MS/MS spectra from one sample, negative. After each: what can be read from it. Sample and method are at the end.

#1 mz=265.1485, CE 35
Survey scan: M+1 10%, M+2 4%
strong (>30%): 96.960 [HO4S-] 265.147 [C12H25O4S- (precursor)]
medium (5-30%): 78.959
weak (<5%): 79.957 181.062 221.081
Call: Likely Dodecyl sulfate, CCCCCCCCCCCCOS(=O)(=O)O or a close isomer (C12H26O4S, [M-H]-). Likely class: Organic sulfuric acids and derivatives. Estimated probability 0.81. It comes off at 11.1 min.
Ranked candidates for C12H26O4S [M-H]-: Dodecyl sulfate, CCCCCCCCCCCCOS(=O)(=O)O, p=81%; something else, p=19%

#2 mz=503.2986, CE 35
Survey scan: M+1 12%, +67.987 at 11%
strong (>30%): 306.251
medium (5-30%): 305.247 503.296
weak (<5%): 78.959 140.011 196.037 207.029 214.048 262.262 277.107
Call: The ion is C25H45NO7P-. What was isolated is the M+1 isotope of that ion. It comes off at 11.1 min.

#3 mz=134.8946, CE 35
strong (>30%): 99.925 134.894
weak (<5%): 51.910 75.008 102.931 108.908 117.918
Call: Likely inorganic or metal-containing ion. Estimated probability 0.80. It comes off at 11.1 min.

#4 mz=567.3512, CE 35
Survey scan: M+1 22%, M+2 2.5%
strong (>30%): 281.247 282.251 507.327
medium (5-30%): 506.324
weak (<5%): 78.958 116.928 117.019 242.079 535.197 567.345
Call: The ion is C27H53NO9P-. What was isolated is the M+1 isotope of that ion. It comes off at 11.1 min.

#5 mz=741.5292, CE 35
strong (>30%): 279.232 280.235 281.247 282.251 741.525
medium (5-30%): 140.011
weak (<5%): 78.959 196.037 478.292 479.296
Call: Lipid PE 36:3 (C41H76NO8P, [M-H]-); chains and positions are not fixed. What was isolated is the M+1 isotope of that ion. Estimated probability 0.93. It comes off at 11.1 min.

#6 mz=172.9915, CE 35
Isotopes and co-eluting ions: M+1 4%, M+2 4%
strong (>30%): 93.034 [C6H5O-]
medium (5-30%): 79.957 172.990 [C6H5O4S- (precursor)]
weak (<5%): 60.047 65.986
Call: Tentatively Phenylsulfate, O=S(=O)(O)Oc1ccccc1 or a related isomer (C6H6O4S, [M-H]-). Estimated probability 0.52. It comes off at 11.1 min.
Ranked candidates for C6H6O4S [M-H]-: Phenylsulfate, O=S(=O)(O)Oc1ccccc1, p=48%; O-phenolsulfonic acid, O=S(=O)(O)c1ccccc1O, p=7%; m-Phenolsulfonic acid, O=S(=O)(O)c1cccc(O)c1, p=4%; something else, p=41%

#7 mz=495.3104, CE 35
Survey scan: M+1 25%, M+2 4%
strong (>30%): 78.958 [O3P-] 140.011 [C6H4O4-•] 152.995 [C3H6O5P-] 419.292 [C22H44O5P-] 434.308 495.307 [C24H48O8P- (precursor)]
medium (5-30%): 79.955 258.956 357.798 403.264
Call: Best ion formula, uncertain: C24H48O8P-. This scan alone may not settle the call. Estimated probability 0.79. It comes off at 11.1 min.

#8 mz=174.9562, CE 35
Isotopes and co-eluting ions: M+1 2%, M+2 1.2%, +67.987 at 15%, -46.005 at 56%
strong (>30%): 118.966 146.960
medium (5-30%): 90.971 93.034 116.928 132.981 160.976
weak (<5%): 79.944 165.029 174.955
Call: Likely calcium adduct ion: CaC3H3O6-. Estimated probability 0.89. It comes off at 11.2 min.

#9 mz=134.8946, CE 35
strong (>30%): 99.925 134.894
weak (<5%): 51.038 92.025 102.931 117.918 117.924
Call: Likely inorganic or metal-containing ion. Estimated probability 0.80. It comes off at 11.2 min.

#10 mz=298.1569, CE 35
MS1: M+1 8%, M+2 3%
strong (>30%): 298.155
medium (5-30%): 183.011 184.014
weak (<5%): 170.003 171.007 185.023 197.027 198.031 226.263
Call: The ion is C16H25O3S-. What was isolated is the M+1 isotope of that ion. It comes off at 11.2 min.

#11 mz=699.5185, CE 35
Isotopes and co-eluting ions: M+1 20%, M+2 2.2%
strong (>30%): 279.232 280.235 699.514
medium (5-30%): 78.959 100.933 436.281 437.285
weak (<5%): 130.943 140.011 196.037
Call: Lipid PE O-34:3 (C39H74NO7P, [M-H]-); chains and positions are not fixed. What was isolated is the M+1 isotope of that ion. Estimated probability 0.90. It comes off at 11.2 min.

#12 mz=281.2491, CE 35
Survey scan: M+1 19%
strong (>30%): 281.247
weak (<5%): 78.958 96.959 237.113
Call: The ion is C18H33O2-. Possibly formed in the source. It comes off at 11.2 min.

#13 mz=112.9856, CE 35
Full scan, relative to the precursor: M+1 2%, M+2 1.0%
strong (>30%): 68.995 [CF3-]
medium (5-30%): 66.899 84.990 [CF3O-] 86.008 112.985 [C2F3O2- (precursor)]
Call: [M-H]- of C2HF3O2; best candidate, uncertain: Trifluoroacetic acid, O=C(O)C(F)(F)F. Estimated probability 0.51. It comes off at 11.2 min.
Ranked candidates for C2HF3O2 [M-H]-: Trifluoroacetic acid, O=C(O)C(F)(F)F, p=51%; 2,2-difluoro-2-hydroxyacetyl fluoride, O=C(F)C(O)(F)F, p=18%; difluoromethyl carbonofluoridate, O=C(F)OC(F)F, p=4%; something else, p=27%

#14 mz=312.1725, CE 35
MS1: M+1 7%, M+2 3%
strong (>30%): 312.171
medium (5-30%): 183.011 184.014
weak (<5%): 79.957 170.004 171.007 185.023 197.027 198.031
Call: Ion C17H27O3S-, likely [M-H]- of C17H28O3S; structure open. What was isolated is the M+1 isotope of that ion. Estimated probability 0.93. It comes off at 11.2 min.

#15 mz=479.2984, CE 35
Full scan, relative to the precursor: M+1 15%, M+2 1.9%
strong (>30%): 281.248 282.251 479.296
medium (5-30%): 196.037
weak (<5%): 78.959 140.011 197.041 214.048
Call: The ion is C23H45NO7P-. What was isolated is the M+1 isotope of that ion. It comes off at 11.2 min.

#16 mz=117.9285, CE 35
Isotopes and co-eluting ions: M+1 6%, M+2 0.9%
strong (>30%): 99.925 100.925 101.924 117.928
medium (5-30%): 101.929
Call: Likely inorganic or metal-containing ion. This scan alone may not settle the call. Estimated probability 0.78. It comes off at 11.2 min.

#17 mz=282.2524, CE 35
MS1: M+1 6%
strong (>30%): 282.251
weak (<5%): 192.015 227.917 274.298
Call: Best ion formula, uncertain: C18H33O2-. What was isolated is the M+1 isotope of that ion. It comes off at 11.2 min.

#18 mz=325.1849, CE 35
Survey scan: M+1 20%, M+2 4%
strong (>30%): 183.011 [C8H7O3S-] 325.183 [C18H29O3S- (precursor)]
weak (<5%): 119.050 170.003 184.019 197.027 [C9H9O3S-] 198.035 225.058 239.074
Call: Tentatively 4-dodecan-6-ylbenzenesulfonic acid, CCCCCCC(CCCCC)c1ccc(S(=O)(=O)O)cc1 or a related isomer (C18H30O3S, [M-H]-). Likely class: Benzene and substituted derivatives. Estimated probability 0.52. It comes off at 11.2 min.
Ranked candidates for C18H30O3S [M-H]-: 4-dodecan-3-ylbenzenesulfonic acid, CCCCCCCCCC(CC)c1ccc(S(=O)(=O)O)cc1, p=30%; 4-dodecan-2-ylbenzenesulfonic acid, CCCCCCCCCCC(C)c1ccc(S(=O)(=O)O)cc1, p=9%; 4-dodecan-6-ylbenzenesulfonic acid, CCCCCCC(CCCCC)c1ccc(S(=O)(=O)O)cc1, p=3%; 4-(4,6,8-trimethylnonan-3-yl)benzenesulfonic acid, CCC(c1ccc(S(=O)(=O)O)cc1)C(C)CC(C)CC(C)C, p=3%; something else, p=55%

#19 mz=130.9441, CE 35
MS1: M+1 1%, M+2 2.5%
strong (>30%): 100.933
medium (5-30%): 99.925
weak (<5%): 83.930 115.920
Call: Likely inorganic or metal-containing ion. Estimated probability 0.80. It comes off at 11.2 min.

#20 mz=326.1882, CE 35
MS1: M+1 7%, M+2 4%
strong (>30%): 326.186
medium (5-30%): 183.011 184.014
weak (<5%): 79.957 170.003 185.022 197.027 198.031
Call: Tentatively 4-dodecan-6-ylbenzenesulfonic acid, CCCCCCC(CCCCC)c1ccc(S(=O)(=O)O)cc1 or a related isomer (C18H30O3S, [M-H]-). Likely class: Benzene and substituted derivatives. What was isolated is the M+1 isotope of that ion. Estimated probability 0.51. It comes off at 11.2 min.

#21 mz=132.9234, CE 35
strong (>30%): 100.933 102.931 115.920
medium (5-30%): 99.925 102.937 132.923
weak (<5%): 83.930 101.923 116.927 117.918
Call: Likely inorganic or metal-containing ion. Estimated probability 0.80. It comes off at 11.2 min.

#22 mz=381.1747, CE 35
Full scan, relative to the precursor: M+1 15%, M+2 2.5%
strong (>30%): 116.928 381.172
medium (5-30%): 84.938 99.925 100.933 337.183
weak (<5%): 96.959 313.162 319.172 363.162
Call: Likely chromium adduct ion: CrC18H33O5-. Estimated probability 0.50. It comes off at 11.2 min.

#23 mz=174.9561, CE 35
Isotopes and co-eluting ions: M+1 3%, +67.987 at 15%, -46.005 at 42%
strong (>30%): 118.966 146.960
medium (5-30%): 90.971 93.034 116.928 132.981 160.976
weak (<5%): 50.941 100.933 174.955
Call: Likely calcium adduct ion: CaC3H3O6-. Estimated probability 0.89. It comes off at 11.2 min.

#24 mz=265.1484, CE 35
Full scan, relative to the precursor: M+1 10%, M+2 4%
strong (>30%): 96.960 [HO4S-] 265.147 [C12H25O4S- (precursor)]
medium (5-30%): 78.959
weak (<5%): 79.957 106.926 181.063
Call: Likely Dodecyl sulfate, CCCCCCCCCCCCOS(=O)(=O)O or a close isomer (C12H26O4S, [M-H]-). Likely class: Organic sulfuric acids and derivatives. Estimated probability 0.89. It comes off at 11.2 min.
Ranked candidates for C12H26O4S [M-H]-: Dodecyl sulfate, CCCCCCCCCCCCOS(=O)(=O)O, p=89%; something else, p=11%

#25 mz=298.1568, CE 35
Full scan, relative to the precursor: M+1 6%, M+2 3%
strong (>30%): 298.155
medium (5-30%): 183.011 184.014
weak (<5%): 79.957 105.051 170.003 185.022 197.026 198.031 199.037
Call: The ion is C16H25O3S-. What was isolated is the M+1 isotope of that ion. It comes off at 11.3 min.

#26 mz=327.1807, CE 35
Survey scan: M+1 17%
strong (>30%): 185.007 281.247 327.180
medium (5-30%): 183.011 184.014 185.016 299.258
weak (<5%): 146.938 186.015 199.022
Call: Best ion formula, uncertain: C18H29O3S-. What was isolated is the M+2 isotope of that ion. It comes off at 11.3 min.

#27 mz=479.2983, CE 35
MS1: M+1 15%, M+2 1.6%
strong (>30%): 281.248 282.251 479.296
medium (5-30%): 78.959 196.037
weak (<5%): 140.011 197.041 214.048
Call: The ion is C23H45NO7P-. What was isolated is the M+1 isotope of that ion. It comes off at 11.3 min.

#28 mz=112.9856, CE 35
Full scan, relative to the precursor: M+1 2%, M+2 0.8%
strong (>30%): 68.995 [CF3-]
medium (5-30%): 50.951 57.026 58.034 84.990 [CF3O-] 112.985 [C2F3O2- (precursor)]
Call: Ion C2F3O2-, likely [M-H]- of C2HF3O2; structure open. Likely class: Carboxylic acids and derivatives. This scan alone may not settle the call. Estimated probability 0.92. It comes off at 11.3 min.
Ranked candidates for C2HF3O2 [M-H]-: Trifluoroacetic acid, O=C(O)C(F)(F)F, p=45%; 2,2-difluoro-2-hydroxyacetyl fluoride, O=C(F)C(O)(F)F, p=18%; fluoro 2,2-difluoroacetate, O=C(OF)C(F)F, p=3%; something else, p=34%

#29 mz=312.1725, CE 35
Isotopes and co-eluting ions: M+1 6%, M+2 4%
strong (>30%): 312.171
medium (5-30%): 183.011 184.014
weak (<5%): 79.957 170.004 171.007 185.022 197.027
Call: Ion C17H27O3S-, likely [M-H]- of C17H28O3S; structure open. Likely class: Benzene and substituted derivatives. What was isolated is the M+1 isotope of that ion. Estimated probability 0.93. It comes off at 11.3 min.

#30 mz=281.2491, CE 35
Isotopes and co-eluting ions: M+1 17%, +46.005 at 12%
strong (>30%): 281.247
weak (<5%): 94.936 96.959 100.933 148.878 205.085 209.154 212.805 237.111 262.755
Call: The ion is C18H33O2-. Possibly formed in the source. It comes off at 11.3 min.

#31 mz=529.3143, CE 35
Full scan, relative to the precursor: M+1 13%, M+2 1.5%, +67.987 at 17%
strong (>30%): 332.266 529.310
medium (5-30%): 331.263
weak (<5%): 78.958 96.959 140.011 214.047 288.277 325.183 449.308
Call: Best ion formula, uncertain: C27H47NO7P-. What was isolated is the M+1 isotope of that ion. It comes off at 11.3 min.

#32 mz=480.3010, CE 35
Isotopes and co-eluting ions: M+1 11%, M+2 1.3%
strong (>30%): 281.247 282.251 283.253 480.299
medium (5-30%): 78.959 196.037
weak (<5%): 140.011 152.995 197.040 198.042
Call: The ion is C23H45NO7P-. What was isolated is the M+2 isotope of that ion. It comes off at 11.3 min.

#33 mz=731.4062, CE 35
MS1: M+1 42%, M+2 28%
strong (>30%): 277.180 [C17H25O3-] 695.424 [C40H59N2O8-]
medium (5-30%): 148.811 205.159 [C14H21O-] 267.194 268.199 279.231 [C18H31O2-] 417.238 731.402 [C40H60ClN2O8- (precursor)]
weak (<5%): 233.190 [C16H25O-]
Call: Likely Antioxidant 697, CC(C)(C)c1cc(CCC(=O)OCCNC(=O)C(=O)NCCOC(=O)CCc2cc(C(C)(C)C)c(O)c(C(C)(C)C)c2)cc(C(C)(C)C)c1O or a close isomer (C40H60N2O8, [M+Cl]-). Likely class: Carboxylic acids and derivatives. Estimated probability 0.82. It comes off at 11.3 min.
Ranked candidates for C40H60N2O8 [M+Cl]-: Antioxidant 697, CC(C)(C)c1cc(CCC(=O)OCCNC(=O)C(=O)NCCOC(=O)CCc2cc(C(C)(C)C)c(O)c(C(C)(C)C)c2)cc(C(C)(C)C)c1O, p=48%; CC(C)(C)c1cc(CCC(=O)OCCN(CCOC(=O)CCc2cc(C(C)(C)C)c(O)c(C(C)(C)C)c2)C(=O)C(N)=O)cc(C(C)(C)C)c1O, p=5%; CC(C)(C)c1cc(CCC(=O)OCCNC(=O)NC(=O)CCOC(=O)CCc2cc(C(C)(C)C)c(O)c(C(C)(C)C)c2)cc(C(C)(C)C)c1O, p=4%; CC(NC(=O)C(=O)NC(C)OC(=O)CCc1cc(C(C)(C)C)c(O)c(C(C)(C)C)c1)OC(=O)CCc1cc(C(C)(C)C)c(O)c(C(C)(C)C)c1, p=4%; CC(C)(C)c1cc(O)cc(C(C)(C)C)c1CCC(=O)OCCNC(=O)C(=O)NCCOC(=O)CCc1c(C(C)(C)C)cc(O)cc1C(C)(C)C, p=3%; something else, p=36%

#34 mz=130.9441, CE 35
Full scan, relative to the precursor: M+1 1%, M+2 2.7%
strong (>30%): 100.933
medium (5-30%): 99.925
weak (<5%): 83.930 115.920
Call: Likely inorganic or metal-containing ion. Estimated probability 0.80. It comes off at 11.3 min.

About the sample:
Sample origin: Homo sapiens
MS platform: Thermo Fusion Tribrid Orbitrap
Clinical group: ulcerative colitis
Material: colon biopsy
Treatment: after FMT-AID
Run details: chromatography: Reversed phase; ACQUITY UPLC CSH C18 (100 x 1 mm, 1.7 um); sample source: Biopsy; factor: Post-FMT
Data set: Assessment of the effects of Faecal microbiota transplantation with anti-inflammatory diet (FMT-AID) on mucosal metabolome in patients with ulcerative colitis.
